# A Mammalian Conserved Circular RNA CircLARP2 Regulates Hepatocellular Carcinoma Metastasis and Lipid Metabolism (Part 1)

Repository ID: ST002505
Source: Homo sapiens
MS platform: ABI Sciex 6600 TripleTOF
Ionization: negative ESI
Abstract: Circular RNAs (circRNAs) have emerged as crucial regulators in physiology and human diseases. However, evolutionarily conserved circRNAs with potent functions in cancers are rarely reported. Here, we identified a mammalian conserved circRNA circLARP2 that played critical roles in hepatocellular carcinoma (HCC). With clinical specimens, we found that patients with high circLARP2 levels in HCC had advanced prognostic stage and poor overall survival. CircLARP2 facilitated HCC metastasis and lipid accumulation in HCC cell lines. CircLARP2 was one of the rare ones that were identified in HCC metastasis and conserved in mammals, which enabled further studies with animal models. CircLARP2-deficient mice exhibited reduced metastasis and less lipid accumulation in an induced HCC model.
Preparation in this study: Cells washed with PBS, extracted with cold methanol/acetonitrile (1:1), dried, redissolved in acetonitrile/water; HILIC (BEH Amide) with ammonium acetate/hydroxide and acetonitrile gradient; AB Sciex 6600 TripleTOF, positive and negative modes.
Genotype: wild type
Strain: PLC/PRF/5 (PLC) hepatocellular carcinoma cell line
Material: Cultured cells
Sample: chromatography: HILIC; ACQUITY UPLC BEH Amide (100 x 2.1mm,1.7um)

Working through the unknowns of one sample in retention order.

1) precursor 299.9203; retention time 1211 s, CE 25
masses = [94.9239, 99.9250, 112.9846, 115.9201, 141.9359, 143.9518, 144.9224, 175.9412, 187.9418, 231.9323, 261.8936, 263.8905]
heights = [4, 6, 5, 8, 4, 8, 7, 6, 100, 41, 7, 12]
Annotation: Likely inorganic or metal-containing ion. Estimated probability 0.80.

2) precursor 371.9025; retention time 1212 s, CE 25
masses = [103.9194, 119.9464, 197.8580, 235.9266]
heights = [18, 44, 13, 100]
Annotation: Likely inorganic or metal-containing ion. A better scan would help confirm this. Estimated probability 0.78.

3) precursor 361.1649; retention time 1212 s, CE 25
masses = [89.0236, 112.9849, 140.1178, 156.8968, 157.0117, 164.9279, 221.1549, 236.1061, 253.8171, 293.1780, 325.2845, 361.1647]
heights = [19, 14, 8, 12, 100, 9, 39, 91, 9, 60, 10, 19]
ann = ["", "", "", "", "C4H6NaO5-", "", "C14H21O2-", "C13H16O4-•", "", "", "", "precursor"]
Annotation: C18H26NaO6-; most likely C17H26O4 as [M-H+HCOONa]-. No structure assigned. Another ion of the same compound would help confirm this. Estimated probability 0.89.

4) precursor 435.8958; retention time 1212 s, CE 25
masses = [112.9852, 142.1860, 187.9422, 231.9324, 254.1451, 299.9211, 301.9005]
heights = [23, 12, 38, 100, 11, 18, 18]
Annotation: Likely inorganic or metal-containing ion. Estimated probability 0.80.

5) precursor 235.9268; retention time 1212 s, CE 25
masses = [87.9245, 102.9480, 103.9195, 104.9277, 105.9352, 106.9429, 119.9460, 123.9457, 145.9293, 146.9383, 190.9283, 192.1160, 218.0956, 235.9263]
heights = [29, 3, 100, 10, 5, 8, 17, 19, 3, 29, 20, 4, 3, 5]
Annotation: Likely inorganic or metal-containing ion. Estimated probability 0.80.

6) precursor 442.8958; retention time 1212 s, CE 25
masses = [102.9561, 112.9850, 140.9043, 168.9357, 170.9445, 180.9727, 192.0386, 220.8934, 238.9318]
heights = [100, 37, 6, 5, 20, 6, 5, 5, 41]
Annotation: Likely inorganic or metal-containing ion. Estimated probability 0.80.

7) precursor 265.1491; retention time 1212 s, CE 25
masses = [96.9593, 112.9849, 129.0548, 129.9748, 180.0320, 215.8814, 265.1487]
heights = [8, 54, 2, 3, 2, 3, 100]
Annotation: Likely inorganic or metal-containing ion. Estimated probability 0.80.

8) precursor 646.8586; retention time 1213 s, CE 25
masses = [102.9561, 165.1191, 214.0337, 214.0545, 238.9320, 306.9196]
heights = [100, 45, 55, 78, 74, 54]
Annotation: Likely inorganic or metal-containing ion. A better scan would help confirm this. Estimated probability 0.78.

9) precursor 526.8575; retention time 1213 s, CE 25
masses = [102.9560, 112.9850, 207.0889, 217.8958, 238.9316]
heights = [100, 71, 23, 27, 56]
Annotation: Likely inorganic or metal-containing ion. Estimated probability 0.65.

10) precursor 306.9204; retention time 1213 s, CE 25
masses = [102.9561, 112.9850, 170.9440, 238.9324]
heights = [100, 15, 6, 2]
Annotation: Likely inorganic or metal-containing ion. Estimated probability 0.80.

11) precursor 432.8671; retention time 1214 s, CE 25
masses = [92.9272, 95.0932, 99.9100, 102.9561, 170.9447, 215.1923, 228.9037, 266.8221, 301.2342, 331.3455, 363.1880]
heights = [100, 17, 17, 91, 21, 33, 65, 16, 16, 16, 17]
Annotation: Likely inorganic or metal-containing ion. Estimated probability 0.80.

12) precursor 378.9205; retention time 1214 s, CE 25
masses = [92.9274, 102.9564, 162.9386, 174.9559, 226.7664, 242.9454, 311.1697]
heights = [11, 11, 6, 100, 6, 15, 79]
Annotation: Likely inorganic or metal-containing ion. Estimated probability 0.80. The spectrum may be mixed.

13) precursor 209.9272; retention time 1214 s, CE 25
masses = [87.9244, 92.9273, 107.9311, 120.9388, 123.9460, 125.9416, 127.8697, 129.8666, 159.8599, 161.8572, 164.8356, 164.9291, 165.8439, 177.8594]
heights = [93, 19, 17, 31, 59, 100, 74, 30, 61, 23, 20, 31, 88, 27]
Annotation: Likely inorganic or metal-containing ion. Estimated probability 0.80.

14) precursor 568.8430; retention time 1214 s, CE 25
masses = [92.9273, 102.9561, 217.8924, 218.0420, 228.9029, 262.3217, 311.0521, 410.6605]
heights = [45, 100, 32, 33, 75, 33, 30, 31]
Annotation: Likely inorganic or metal-containing ion. Estimated probability 0.65.

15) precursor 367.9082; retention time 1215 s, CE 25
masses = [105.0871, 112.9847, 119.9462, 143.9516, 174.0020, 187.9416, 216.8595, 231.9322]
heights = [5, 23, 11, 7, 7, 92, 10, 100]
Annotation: Likely inorganic or metal-containing ion. Estimated probability 0.80.

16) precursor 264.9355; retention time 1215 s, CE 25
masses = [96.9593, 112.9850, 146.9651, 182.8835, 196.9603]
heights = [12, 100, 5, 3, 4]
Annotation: Likely inorganic or metal-containing ion. Estimated probability 0.80. The spectrum may be mixed.

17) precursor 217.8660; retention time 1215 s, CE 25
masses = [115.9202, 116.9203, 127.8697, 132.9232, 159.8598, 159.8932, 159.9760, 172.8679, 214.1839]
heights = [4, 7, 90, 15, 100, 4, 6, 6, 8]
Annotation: Likely inorganic or metal-containing ion. Estimated probability 0.80.

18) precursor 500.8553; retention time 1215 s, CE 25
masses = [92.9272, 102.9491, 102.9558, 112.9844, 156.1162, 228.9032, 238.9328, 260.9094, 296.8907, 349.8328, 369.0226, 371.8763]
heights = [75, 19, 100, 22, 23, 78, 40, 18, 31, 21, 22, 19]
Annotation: Likely inorganic or metal-containing ion. Estimated probability 0.80.

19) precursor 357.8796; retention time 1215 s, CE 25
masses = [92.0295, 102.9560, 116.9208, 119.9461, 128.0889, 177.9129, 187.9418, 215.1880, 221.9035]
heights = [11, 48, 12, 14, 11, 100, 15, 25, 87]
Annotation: Likely inorganic or metal-containing ion. Estimated probability 0.80.

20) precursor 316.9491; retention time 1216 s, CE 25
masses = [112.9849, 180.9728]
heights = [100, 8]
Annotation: Probably not a sample metabolite as such: salt cluster ion, C5HO6F6Na2-. Estimated probability 0.95.

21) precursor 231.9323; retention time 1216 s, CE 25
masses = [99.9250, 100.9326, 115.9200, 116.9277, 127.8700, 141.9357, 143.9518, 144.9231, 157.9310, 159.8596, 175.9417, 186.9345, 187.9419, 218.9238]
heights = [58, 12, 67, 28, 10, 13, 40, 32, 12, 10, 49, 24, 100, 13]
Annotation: Likely inorganic or metal-containing ion. Estimated probability 0.80.

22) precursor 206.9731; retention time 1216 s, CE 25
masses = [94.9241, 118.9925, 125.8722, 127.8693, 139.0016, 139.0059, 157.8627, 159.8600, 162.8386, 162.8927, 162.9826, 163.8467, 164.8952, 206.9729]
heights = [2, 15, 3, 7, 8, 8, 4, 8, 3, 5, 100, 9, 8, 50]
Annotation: Likely inorganic or metal-containing ion. Estimated probability 0.80.

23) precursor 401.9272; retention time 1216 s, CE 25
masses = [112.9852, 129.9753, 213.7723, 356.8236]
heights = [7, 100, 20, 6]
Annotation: Likely inorganic or metal-containing ion. Estimated probability 0.65.

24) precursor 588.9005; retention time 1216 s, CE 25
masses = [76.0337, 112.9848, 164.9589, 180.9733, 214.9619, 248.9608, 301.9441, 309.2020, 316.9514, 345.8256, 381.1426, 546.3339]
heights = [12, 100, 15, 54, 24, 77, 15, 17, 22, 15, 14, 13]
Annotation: Likely inorganic or metal-containing ion. Estimated probability 0.80.

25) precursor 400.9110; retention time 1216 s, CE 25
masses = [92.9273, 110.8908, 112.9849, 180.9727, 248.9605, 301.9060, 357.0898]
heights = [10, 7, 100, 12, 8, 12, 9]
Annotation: Probably not a sample metabolite as such: salt cluster ion, C6O6F9NaK-. Estimated probability 0.94.

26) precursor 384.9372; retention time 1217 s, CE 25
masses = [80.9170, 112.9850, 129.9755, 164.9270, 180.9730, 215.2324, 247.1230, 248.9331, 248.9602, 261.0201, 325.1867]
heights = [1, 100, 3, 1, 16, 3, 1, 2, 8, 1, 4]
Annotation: Probably not a sample metabolite as such: salt cluster ion, C6O6F9Na2-. Estimated probability 0.96.

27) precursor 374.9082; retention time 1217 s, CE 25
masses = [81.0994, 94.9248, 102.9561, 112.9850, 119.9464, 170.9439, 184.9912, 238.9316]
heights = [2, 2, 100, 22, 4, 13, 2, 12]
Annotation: Probably not a sample metabolite as such: salt cluster ion, C5H5O10ClNa5-. Estimated probability 0.97.

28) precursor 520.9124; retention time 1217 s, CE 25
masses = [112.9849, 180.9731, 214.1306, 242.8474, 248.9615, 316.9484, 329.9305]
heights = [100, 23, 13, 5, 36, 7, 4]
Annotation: Likely inorganic or metal-containing ion. Estimated probability 0.80.

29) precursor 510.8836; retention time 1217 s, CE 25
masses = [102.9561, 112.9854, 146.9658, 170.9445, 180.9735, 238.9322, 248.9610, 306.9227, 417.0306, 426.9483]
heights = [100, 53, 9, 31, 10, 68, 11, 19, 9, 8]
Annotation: Likely inorganic or metal-containing ion. Estimated probability 0.80.
